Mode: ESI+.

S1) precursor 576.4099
{"mass_to_charge": [576.410,559.382,277.216,233.190,165.091,133.086,121.065,89.060,87.045,57.071], "intensity": [10000,1227,1180,781,769,2242,1141,3474,430,2729], "assignment": ["C30H58NO9+ (precursor)","","","C16H25O+","C10H13O2+","C6H13O3+","C8H9O+","C4H9O2+","C4H7O2+","C4H9+"]}
Identity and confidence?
Tentatively Anapoe-X-114, CC(C)(C)CC(C)(C)c1ccc(OCCOCCOCCOCCOCCOCCOCCOCCO)cc1 (C30H54O9, [M+NH4]+). Eluted at 640 s.
Ranked candidates for C30H54O9 [M+NH4]+: Anapoe-X-114, CC(C)(C)CC(C)(C)c1ccc(OCCOCCOCCOCCOCCOCCOCCOCCO)cc1 0.52 | CCCCCCCCc1ccc(OCCOCCOCCOCCOCCOCCOCCOCCO)cc1 0.11 | something else 0.37

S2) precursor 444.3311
{"mass_to_charge": [444.332,428.307,427.305,315.180,233.190,165.091,133.086,121.065,89.060,57.071], "intensity": [8472,1516,10000,3206,1094,3328,3237,4878,5034,4683], "assignment": ["C24H46NO6+ (precursor)","","C24H43O6+","C16H27O6+","C16H25O+","C10H13O2+","","C8H9O+","","C4H9+"]}
Identity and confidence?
[M+NH4]+ of C24H42O6, probably CC(C)(C)CC(C)(C)c1ccc(OCCOCCOCCOCCOCCO)cc1. Likely class: Benzene and substituted derivatives. Eluted at 642 s.
Ranked candidates for C24H42O6 [M+NH4]+: CC(C)(C)CC(C)(C)c1ccc(OCCOCCOCCOCCOCCO)cc1 0.76 | something else 0.24

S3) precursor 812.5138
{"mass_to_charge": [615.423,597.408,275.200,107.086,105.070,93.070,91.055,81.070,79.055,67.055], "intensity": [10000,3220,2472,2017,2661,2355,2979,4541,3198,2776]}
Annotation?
Fragments with one fitting formula: 107.086 C8H11+, 105.070 C8H9+, 93.070 C7H9+, 91.055 C7H7+, 81.070 C6H9+, 79.055 C6H7+, 67.055 C5H7+. Possible markers: 91.055 (benzyl or tropylium). Eluted at 646 s.

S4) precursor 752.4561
{"mass_to_charge": [573.378,555.367,349.236,281.175,275.200,105.070,93.070,91.055,79.055,67.055], "intensity": [4229,10000,2009,1893,5903,1807,2490,2017,2355,1808], "assignment": ["C34H53O7+","C34H51O6+","","C16H25O4+","","C8H9+","C7H9+","C7H7+","C6H7+","C5H7+"]}
Which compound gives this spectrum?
Best ion formula, uncertain: C40H66NO12+. Eluted at 622 s.

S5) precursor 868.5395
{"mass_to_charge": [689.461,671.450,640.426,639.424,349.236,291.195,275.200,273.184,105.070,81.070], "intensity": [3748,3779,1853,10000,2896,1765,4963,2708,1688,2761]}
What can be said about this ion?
Ion C46H78NO14+, likely [M+NH4]+ of C46H74O14; structure open. Eluted at 624 s.

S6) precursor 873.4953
{"mass_to_charge": [873.495,581.297,533.275,275.201,105.070,95.086,93.070,81.070,79.055,67.055], "intensity": [10000,276,913,807,345,354,338,1049,702,706], "assignment": ["C46H74NaO14+ (precursor)","C30H45O11+","","C18H27O2+","C8H9+","C7H11+","C7H9+","C6H9+","C6H7+","C5H7+"]}
What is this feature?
Ion C46H74NaO14+, likely [M+Na]+ of C46H74O14; structure open. This ion alone may not settle the call. Eluted at 626 s.

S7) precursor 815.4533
{"mass_to_charge": [815.453,600.433,599.435,581.416,501.356,307.227,93.070,81.070,79.055,67.055], "intensity": [10000,2617,4619,2996,5576,8940,3872,5552,4290,4558], "assignment": ["C43H68NaO13+ (precursor)","","","","C29H50NaO5+","C19H31O3+","C7H9+","C6H9+","C6H7+","C5H7+"]}
Which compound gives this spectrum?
Ion C43H68NaO13+, likely [M+Na]+ of C43H68O13; structure open. This ion alone may not settle the call. Eluted at 632 s.

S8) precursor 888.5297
{"mass_to_charge": [888.532,691.442,659.417,507.333,247.169,109.065,81.070,79.055,71.050,67.055], "intensity": [9014,6968,4907,3779,3052,5386,10000,4639,5537,3875], "assignment": ["C45H78NO16+ (precursor)","C39H63O10+","","C29H47O7+","C16H23O2+","C7H9O+","C6H9+","C6H7+","C4H7O+","C5H7+"]}
Best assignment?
Ion C45H78NO16+, likely [M+NH4]+ of C45H74O16; structure open. Eluted at 628 s.

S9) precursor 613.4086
{"mass_to_charge": [613.409,595.398,321.206,275.200,105.070,93.070,91.055,81.070,79.055,67.055], "intensity": [10000,3052,1748,4243,1510,1472,1328,1471,1277,1290], "assignment": ["C37H57O7+ (precursor)","","C19H29O4+","C18H27O2+","C8H9+","C7H9+","C7H7+","C6H9+","C6H7+","C5H7+"]}
Which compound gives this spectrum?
Best ion formula, uncertain: C37H57O7+. This ion alone may not settle the call. Eluted at 636 s.

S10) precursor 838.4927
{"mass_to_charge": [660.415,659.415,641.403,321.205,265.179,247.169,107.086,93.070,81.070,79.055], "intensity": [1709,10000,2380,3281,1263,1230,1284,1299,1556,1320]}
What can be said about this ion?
Fragments with one fitting formula: 107.086 C8H11+, 93.070 C7H9+, 81.070 C6H9+, 79.055 C6H7+. Eluted at 628 s.

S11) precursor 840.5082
{"mass_to_charge": [644.424,643.421,625.408,611.393,275.200,133.101,119.086,105.070,91.055,81.070], "intensity": [2208,10000,4431,4446,3210,2220,2278,2242,2512,2566], "assignment": ["","C38H59O8+","","","","C10H13+","C9H11+","C8H9+","C7H7+","C6H9+"]}
What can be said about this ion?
Ion C44H74NO14+, likely [M+NH4]+ of C44H70O14; structure open. Eluted at 624 s.

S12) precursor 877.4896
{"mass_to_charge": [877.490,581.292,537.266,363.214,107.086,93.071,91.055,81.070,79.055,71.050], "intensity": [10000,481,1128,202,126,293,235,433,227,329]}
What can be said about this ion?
Fragments with one fitting formula: 107.086 C8H11+, 93.071 C7H9+, 91.055 C7H7+, 81.070 C6H9+, 79.055 C6H7+. Possible markers: 91.055 (benzyl or tropylium). Eluted at 616 s.

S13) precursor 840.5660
{"mass_to_charge": [840.567,643.420,625.410,611.399,275.202,233.190,133.086,121.065,89.060,87.045], "intensity": [10000,2427,1068,906,892,1290,2001,1081,4036,1134], "assignment": ["C42H82NO15+ (precursor)","","","","C18H27O2+","C16H25O+","C6H13O3+","C8H9O+","C4H9O2+","C4H7O2+"]}
Identity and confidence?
Best ion formula, uncertain: C42H82NO15+. Eluted at 634 s.
Ranked candidates for C42H78O15 [M+NH4]+: CCCCCCCCc1ccc(OCCOCCOCCOCCOCCOCCOCCOCCOCCOCCOCCOCCOCCOCCO)cc1 0.33 | Triton X-100.14, CC(C)(C)CC(C)(C)c1ccc(OCCOCCOCCOCCOCCOCCOCCOCCOCCOCCOCCOCCOCCOCCO)cc1 0.16 | something else 0.51

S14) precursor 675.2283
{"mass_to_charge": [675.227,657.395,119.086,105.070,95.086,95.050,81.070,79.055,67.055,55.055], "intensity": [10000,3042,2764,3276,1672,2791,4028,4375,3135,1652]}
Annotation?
Fragments with one fitting formula: 119.086 C9H11+, 105.070 C8H9+, 95.086 C7H11+, 95.050 C6H7O+, 81.070 C6H9+, 79.055 C6H7+, 67.055 C5H7+. Eluted at 636 s.

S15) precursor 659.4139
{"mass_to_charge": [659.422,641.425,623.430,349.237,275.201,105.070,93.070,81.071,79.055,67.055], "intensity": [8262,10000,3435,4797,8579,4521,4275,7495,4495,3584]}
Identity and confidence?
Fragments with one fitting formula: 105.070 C8H9+, 93.070 C7H9+, 81.071 C6H9+, 79.055 C6H7+. Eluted at 642 s.

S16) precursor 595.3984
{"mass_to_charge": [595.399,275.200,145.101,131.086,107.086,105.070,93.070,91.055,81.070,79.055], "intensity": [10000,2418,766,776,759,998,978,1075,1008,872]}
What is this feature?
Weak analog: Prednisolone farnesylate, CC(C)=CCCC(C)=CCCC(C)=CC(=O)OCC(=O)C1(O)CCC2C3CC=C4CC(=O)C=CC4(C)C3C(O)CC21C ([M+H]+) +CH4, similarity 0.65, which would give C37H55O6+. Formula candidates: C37H55O6+ (91% of fragment height). Under C37H55O6+: fragment formulas: 275.200 C18H27O2+, 145.101 C11H13+, 131.086 C10H11+, 107.086 C8H11+, 105.070 C8H9+, 93.070 C7H9+, 91.055 C7H7+, 81.070 C6H9+, 79.055 C6H7+. Eluted at 640 s.

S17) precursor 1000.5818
{"mass_to_charge": [659.451,642.444,641.440,623.430,349.237,275.200,105.070,93.070,81.070,79.055], "intensity": [4417,1780,10000,2751,3577,7329,1509,1500,2742,1428], "assignment": ["C39H63O8+","","","C39H59O6+","","C18H27O2+","C8H9+","C7H9+","C6H9+","C6H7+"]}
Which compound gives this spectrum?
Best ion formula, uncertain: C51H86NO18+. Eluted at 609 s.

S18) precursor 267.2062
{"mass_to_charge": [267.206,239.211,237.196,211.180,182.117,154.123,138.128,114.092,86.097,57.071], "intensity": [10000,721,1294,375,360,997,725,643,356,504], "assignment": ["C15H27N2O2+ (precursor)","C14H27N2O+","C14H25N2O+","C12H23N2O+","C10H16NO2+","C9H16NO+","C9H16N+","C6H12NO+","C5H12N+","C4H9+"]}
Which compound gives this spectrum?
Best ion formula, uncertain: C15H27N2O2+. Eluted at 645 s.

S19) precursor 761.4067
{"mass_to_charge": [761.406,565.298,437.176,347.218,145.102,97.029,91.055,81.070,79.055,71.050], "intensity": [10000,718,1066,529,186,313,659,336,200,214], "assignment": ["C39H62NaO13+ (precursor)","C28H46NaO10+","","","C11H13+","C5H5O2+","C7H7+","C6H9+","C6H7+","C4H7O+"]}
Which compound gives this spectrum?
Best ion formula, uncertain: C39H62NaO13+. A better scan would help confirm this. Eluted at 615 s.

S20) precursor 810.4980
{"mass_to_charge": [613.409,595.399,515.336,501.318,349.238,275.200,93.070,91.055,81.070,79.055], "intensity": [6001,3442,10000,2546,2781,6704,2563,2632,3203,2854], "assignment": ["","","C31H47O6+","","C21H33O4+","","C7H9+","C7H7+","C6H9+","C6H7+"]}
What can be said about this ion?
Ion C43H72NO13+, likely [M+NH4]+ of C43H68O13; structure open. Eluted at 617 s.

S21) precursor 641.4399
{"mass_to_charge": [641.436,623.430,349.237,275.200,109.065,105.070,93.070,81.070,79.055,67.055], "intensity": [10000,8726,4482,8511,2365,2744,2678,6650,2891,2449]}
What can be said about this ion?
Precursor loses H2O to 623.430. Fragments with one fitting formula: 109.065 C7H9O+, 105.070 C8H9+, 93.070 C7H9+, 81.070 C6H9+, 79.055 C6H7+. Eluted at 609 s.

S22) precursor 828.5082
{"mass_to_charge": [828.509,631.419,613.408,339.216,275.200,109.065,91.055,81.070,79.055,67.055], "intensity": [3010,9077,10000,4148,3694,4092,3013,9282,3203,2827], "assignment": ["C43H74NO14+ (precursor)","","","","C18H27O2+","C7H9O+","C7H7+","C6H9+","C6H7+","C5H7+"]}
What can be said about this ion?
Best ion formula, uncertain: C43H74NO14+. This ion alone may not settle the call. Eluted at 609 s.

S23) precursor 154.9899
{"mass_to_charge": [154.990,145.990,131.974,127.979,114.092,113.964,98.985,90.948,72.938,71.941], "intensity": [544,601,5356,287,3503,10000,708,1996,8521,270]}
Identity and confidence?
Reads as inorganic or metal-containing ion. Eluted at 620 s.

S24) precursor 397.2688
{"mass_to_charge": [397.269,367.258,293.186,223.144,193.133,138.127,96.081,84.081,82.066,55.055], "intensity": [10000,604,1483,881,449,787,353,825,439,320], "assignment": ["C21H37N2O5+ (precursor)","","C16H25N2O3+","C12H19N2O2+","","C9H16N+","C6H10N+","C5H10N+","C5H8N+","C4H7+"]}
Best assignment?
Ion C21H37N2O5+, likely [M+H]+ of C21H36N2O5; structure open. Eluted at 622 s.

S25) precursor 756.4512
{"mass_to_charge": [577.373,559.363,545.347,527.336,275.200,109.065,105.070,91.055,81.070,79.055], "intensity": [2461,3674,5557,10000,2576,2942,2434,4626,5249,3245], "assignment": ["C33H53O8+","C33H51O7+","C32H49O7+","","C18H27O2+","C7H9O+","C8H9+","C7H7+","C6H9+","C6H7+"]}
What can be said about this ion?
Best ion formula, uncertain: C39H66NO13+. Eluted at 614 s.

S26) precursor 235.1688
{"mass_to_charge": [235.169,180.109,179.107,170.099,123.044,69.070,57.071], "intensity": [10000,97,1202,63,108,76,2410], "assignment": ["C15H23O2+ (precursor)","","C11H15O2+","","C7H7O2+","","C4H9+"]}
Identity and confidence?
[M+H]+ of C15H22O2, probably 3,5-Ditert-butyl-4-hydroxybenzaldehyde, CC(C)(C)c1cc(C=O)cc(C(C)(C)C)c1O. Eluted at 622 s.
Ranked candidates for C15H22O2 [M+H]+: 3,5-Ditert-butyl-4-hydroxybenzaldehyde, CC(C)(C)c1cc(C=O)cc(C(C)(C)C)c1O 0.88 | 3,5-Di-tert-butylsalicylaldehyde, CC(C)(C)c1cc(C=O)c(O)c(C(C)(C)C)c1 0.06 | something else 0.06

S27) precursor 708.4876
{"mass_to_charge": [708.488,691.461,277.216,233.190,165.091,133.086,121.065,89.060,87.045,57.071], "intensity": [10000,480,1274,1316,713,2458,1076,5259,1221,3779], "assignment": ["C36H70NO12+ (precursor)","","C18H29O2+","C16H25O+","C10H13O2+","C6H13O3+","C8H9O+","C4H9O2+","C4H7O2+","C4H9+"]}
Annotation?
[M+NH4]+ of C36H66O12, probably Octoxynol-11, CC(C)(C)CC(C)(C)c1ccc(OCCOCCOCCOCCOCCOCCOCCOCCOCCOCCOCCO)cc1. Likely class: Benzene and substituted derivatives. Eluted at 636 s.
Ranked candidates for C36H66O12 [M+NH4]+: Octoxynol-11, CC(C)(C)CC(C)(C)c1ccc(OCCOCCOCCOCCOCCOCCOCCOCCOCCOCCOCCO)cc1 0.75 | CCCCCCCCc1ccc(OCCOCCOCCOCCOCCOCCOCCOCCOCCOCCOCCO)cc1 0.03 | something else 0.22

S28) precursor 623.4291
{"mass_to_charge": [623.430,275.200,107.086,105.070,95.086,93.070,91.055,81.070,79.055,67.055], "intensity": [10000,3345,790,1220,809,1060,1121,1531,864,1185], "assignment": ["C39H59O6+ (precursor)","","C8H11+","C8H9+","C7H11+","C7H9+","C7H7+","C6H9+","C6H7+","C5H7+"]}
Annotation?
Best ion formula, uncertain: C39H59O6+. This ion alone may not settle the call. Eluted at 628 s.

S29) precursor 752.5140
{"mass_to_charge": [752.514,735.489,277.216,233.190,147.081,133.086,121.065,89.060,87.045,57.071], "intensity": [10000,551,1648,1309,658,2974,1266,5898,1392,4204], "assignment": ["C38H74NO13+ (precursor)","C38H71O13+","C18H29O2+","C16H25O+","C10H11O+","C6H13O3+","C8H9O+","C4H9O2+","C4H7O2+","C4H9+"]}
Annotation?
[M+NH4]+ of C38H70O13, probably CC(C)(C)CC(C)(C)c1ccc(OCCOCCOCCOCCOCCOCCOCCOCCOCCOCCOCCOCCO)cc1. Likely class: Benzene and substituted derivatives. Eluted at 634 s.
Ranked candidates for C38H70O13 [M+NH4]+: CC(C)(C)CC(C)(C)c1ccc(OCCOCCOCCOCCOCCOCCOCCOCCOCCOCCOCCOCCO)cc1 0.74 | CCCCCCCCc1ccc(OCCOCCOCCOCCOCCOCCOCCOCCOCCOCCOCCOCCO)cc1 0.04 | something else 0.22

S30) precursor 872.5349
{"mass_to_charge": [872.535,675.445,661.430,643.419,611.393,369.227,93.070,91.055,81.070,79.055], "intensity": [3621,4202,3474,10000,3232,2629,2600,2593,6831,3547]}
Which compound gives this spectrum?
Fragments with one fitting formula: 93.070 C7H9+, 91.055 C7H7+, 81.070 C6H9+, 79.055 C6H7+. Possible markers: 91.055 (benzyl or tropylium). Eluted at 630 s.

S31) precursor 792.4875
{"mass_to_charge": [614.412,613.409,349.236,321.206,275.200,265.180,105.070,93.070,81.070,79.055], "intensity": [2279,10000,1099,1288,3518,1060,906,1218,905,823], "assignment": ["","C37H57O7+","","C19H29O4+","C18H27O2+","C16H25O3+","C8H9+","C7H9+","C6H9+","C6H7+"]}
Annotation?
[M+NH4]+ of C43H66O12; a weak lead is arabidopside A, CCC=CCC1C(=O)C=CC1CCCCCCCC(=O)OCC(COC1OC(CO)C(O)C(O)C1O)OC(=O)CCCCCC1C=CC(=O)C1CC=CCC or something close to it. Eluted at 638 s.
Ranked candidates for C43H66O12 [M+NH4]+: arabidopside A, CCC=CCC1C(=O)C=CC1CCCCCCCC(=O)OCC(COC1OC(CO)C(O)C(O)C1O)OC(=O)CCCCCC1C=CC(=O)C1CC=CCC 0.41 | CCC=CCC1C(=O)C=CC1CCCCCCCC(=O)OC(COC(=O)CCCCCC1C=CC(=O)C1CC=CCC)COC1OC(CO)C(O)C(O)C1O (in silico) 0.06 | something else 0.53

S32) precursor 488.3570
{"mass_to_charge": [488.358,472.334,471.331,277.216,233.190,165.091,133.086,121.065,89.060,57.071], "intensity": [10000,878,4492,1338,934,1614,2561,2401,4355,3369], "assignment": ["C26H50NO7+ (precursor)","","C26H47O7+","","C16H25O+","C10H13O2+","","C8H9O+","","C4H9+"]}
Identity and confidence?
[M+NH4]+ of C26H46O7, probably CC(C)(C)CC(C)(C)c1ccc(OCCOCCOCCOCCOCCOCCO)cc1. Likely class: Benzene and substituted derivatives. Eluted at 640 s.
Ranked candidates for C26H46O7 [M+NH4]+: CC(C)(C)CC(C)(C)c1ccc(OCCOCCOCCOCCOCCOCCO)cc1 0.78 | something else 0.22

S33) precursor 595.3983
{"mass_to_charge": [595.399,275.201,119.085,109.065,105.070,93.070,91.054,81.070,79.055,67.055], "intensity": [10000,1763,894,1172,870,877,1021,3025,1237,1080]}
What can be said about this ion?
Formula candidates: C37H55O6+ (96% of fragment height). Under C37H55O6+: assigned ions: 275.201 C18H27O2+, 119.085 C9H11+, 109.065 C7H9O+, 105.070 C8H9+, 93.070 C7H9+, 91.054 C7H7+, 81.070 C6H9+, 79.055 C6H7+, 67.055 C5H7+. Eluted at 620 s.

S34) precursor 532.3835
{"mass_to_charge": [532.384,515.358,277.215,233.189,177.112,165.091,133.086,121.065,89.060,57.071], "intensity": [10000,2089,1263,859,555,1102,2472,1672,4363,3223], "assignment": ["C28H54NO8+ (precursor)","C28H51O8+","","","","C10H13O2+","","C8H9O+","","C4H9+"]}
Best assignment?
[M+NH4]+ of C28H50O8, probably CC(C)(C)CC(C)(C)c1ccc(OCCOCCOCCOCCOCCOCCOCCO)cc1. Likely class: Benzene and substituted derivatives. Eluted at 640 s.
Ranked candidates for C28H50O8 [M+NH4]+: CC(C)(C)CC(C)(C)c1ccc(OCCOCCOCCOCCOCCOCCOCCO)cc1 0.77 | something else 0.23

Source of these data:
Study design: Arabidopsis Col-0 plants were locally inoculated with avirulent or virulent Pseudomonas syringae, or MgCl2 as control, to induce systemic acquired resistance. Metabolomics of local infected leaves and uninfected distal leaves was compared.
Run type: pooled QC
Data set: MetaboLights MTBLS1550 - GNPS Metabolomics analysis identifies metabolites associated with systemic acquired resistance in Arabidopsis
Tags: GNPS Metabolomics MetaboLights
